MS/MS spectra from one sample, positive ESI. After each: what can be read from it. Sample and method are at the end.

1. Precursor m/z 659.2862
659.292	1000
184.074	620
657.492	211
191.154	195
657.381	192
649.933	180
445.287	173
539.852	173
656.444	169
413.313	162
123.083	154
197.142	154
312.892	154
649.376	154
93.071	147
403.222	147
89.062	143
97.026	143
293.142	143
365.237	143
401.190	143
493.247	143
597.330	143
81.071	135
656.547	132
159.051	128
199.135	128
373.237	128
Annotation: Low-mass fragments fit 93.071 C7H9+, 81.071 C6H9+. Retention time: 647 s.

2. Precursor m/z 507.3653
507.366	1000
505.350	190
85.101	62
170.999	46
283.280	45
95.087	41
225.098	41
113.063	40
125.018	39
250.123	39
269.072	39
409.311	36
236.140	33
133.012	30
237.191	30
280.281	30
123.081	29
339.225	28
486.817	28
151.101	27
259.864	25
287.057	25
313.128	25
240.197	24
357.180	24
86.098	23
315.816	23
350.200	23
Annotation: Low-mass fragments fit 95.087 C7H11+, 86.098 C5H12N+. Retention time: 746 s.

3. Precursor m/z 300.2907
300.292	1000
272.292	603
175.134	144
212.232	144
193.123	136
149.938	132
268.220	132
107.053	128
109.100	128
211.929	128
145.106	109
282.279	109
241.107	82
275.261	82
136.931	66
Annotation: Best ion formula, uncertain: C18H38NO2+. Retention time: 589 s.

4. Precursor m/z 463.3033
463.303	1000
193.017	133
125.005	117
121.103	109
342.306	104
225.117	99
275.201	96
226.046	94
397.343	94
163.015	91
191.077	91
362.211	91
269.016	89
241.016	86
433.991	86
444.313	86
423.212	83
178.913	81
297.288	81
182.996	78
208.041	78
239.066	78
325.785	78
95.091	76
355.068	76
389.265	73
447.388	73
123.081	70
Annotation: Fragments: 123.081 C8H11O+, 121.103 C9H13+. Best ion formula, uncertain: C25H44NaO6+. Retention time: 700 s.

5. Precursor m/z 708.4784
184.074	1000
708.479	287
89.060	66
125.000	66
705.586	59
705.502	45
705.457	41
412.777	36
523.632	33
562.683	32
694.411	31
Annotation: Tentatively the lipid PC 28:1;O2 (C36H71NO10P, [M]+). Estimated probability 0.56. Retention time: 647 s.

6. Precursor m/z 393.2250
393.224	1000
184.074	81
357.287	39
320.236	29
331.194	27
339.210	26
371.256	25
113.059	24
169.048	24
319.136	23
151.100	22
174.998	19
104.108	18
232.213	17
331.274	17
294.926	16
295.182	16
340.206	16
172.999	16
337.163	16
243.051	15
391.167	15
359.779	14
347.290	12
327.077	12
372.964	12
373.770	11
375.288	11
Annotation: Precursor loses C4H8 to 337.163. Low-mass fragments fit 104.108 C5H14NO+. Often a marker: 104.108 (choline); isomers are possible. Retention time: 601 s.

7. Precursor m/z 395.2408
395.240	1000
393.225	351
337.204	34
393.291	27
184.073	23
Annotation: Best ion formula, uncertain: C20H36NaO6+. Retention time: 599 s.

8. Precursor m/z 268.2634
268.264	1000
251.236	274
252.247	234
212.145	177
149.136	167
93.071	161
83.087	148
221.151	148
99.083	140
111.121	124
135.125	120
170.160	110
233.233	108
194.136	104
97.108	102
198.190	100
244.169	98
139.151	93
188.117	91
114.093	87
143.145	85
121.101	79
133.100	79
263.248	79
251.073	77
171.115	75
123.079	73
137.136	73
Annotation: Fragments: 143.145 C9H19O+, 121.101 C9H13+, 93.071 C7H9+, 83.087 C6H11+. The ion is C17H34NO+. Retention time: 587 s.

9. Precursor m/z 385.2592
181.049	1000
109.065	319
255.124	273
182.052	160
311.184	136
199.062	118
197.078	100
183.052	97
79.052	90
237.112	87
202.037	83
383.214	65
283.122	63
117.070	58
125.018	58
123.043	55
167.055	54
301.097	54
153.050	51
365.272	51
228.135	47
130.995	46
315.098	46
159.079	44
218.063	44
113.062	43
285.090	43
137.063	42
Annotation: Main product ions: 255.124 C13H19O5+, 109.065 C7H9O+. Likely formula C21H36O6 ([M+H]+, ion C21H37O6+). Retention time: 616 s.

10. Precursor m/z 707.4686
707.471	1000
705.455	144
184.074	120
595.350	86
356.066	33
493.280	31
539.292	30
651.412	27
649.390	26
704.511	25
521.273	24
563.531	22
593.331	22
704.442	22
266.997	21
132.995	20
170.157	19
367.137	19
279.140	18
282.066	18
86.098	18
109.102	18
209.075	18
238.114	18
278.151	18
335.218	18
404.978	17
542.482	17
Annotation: Precursor loses C4H8 to 651.412. Low-mass fragments fit 109.102 C8H13+, 86.098 C5H12N+. Retention time: 768 s.

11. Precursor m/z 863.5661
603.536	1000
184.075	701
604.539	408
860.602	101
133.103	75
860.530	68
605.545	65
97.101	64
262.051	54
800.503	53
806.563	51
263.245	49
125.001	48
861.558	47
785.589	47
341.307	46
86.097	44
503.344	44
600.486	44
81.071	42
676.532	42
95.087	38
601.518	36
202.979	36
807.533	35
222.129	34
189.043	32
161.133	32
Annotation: Low-mass fragments fit 133.103 C10H13+, 97.101 C7H13+. Retention time: 628 s.

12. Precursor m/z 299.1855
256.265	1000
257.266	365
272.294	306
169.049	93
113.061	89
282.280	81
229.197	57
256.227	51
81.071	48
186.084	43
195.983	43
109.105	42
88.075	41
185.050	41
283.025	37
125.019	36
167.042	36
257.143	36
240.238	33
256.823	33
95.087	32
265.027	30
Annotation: Peaks explained: 113.061 C6H9O2+, 81.071 C6H9+. Best ion formula, uncertain: C16H27O5+. Much of the strong signal is not assigned to this ion. Retention time: 600 s.

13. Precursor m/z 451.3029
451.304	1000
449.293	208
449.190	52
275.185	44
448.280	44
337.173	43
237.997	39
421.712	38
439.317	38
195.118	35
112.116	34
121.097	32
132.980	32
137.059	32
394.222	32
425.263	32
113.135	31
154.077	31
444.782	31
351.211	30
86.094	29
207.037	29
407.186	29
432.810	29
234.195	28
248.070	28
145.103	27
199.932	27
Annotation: Low-mass fragments fit 145.103 C11H13+, 121.097 C4H13N2O2+. Retention time: 685 s.

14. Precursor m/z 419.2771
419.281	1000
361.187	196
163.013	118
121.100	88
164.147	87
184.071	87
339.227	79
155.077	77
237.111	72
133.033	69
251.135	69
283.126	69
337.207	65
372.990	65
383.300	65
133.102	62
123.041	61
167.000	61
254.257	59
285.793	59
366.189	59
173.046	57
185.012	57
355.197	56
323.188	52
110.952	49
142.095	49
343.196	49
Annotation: Low-mass fragments fit 133.102 C10H13+. Retention time: 554 s.

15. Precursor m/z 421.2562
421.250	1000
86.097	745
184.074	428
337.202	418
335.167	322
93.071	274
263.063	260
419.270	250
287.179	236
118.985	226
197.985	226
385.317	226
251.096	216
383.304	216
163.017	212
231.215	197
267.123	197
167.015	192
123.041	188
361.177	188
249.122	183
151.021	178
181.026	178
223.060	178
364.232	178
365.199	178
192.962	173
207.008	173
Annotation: Low-mass fragments fit 93.071 C7H9+, 86.097 C5H12N+. Retention time: 628 s.

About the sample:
Organism or sample type: Mus musculus
MS platform: maXis 4G
Run details: extract: methanol; setting: specific-pathogen-free; dose: undiluted; material: portal vein blood plasma
Project: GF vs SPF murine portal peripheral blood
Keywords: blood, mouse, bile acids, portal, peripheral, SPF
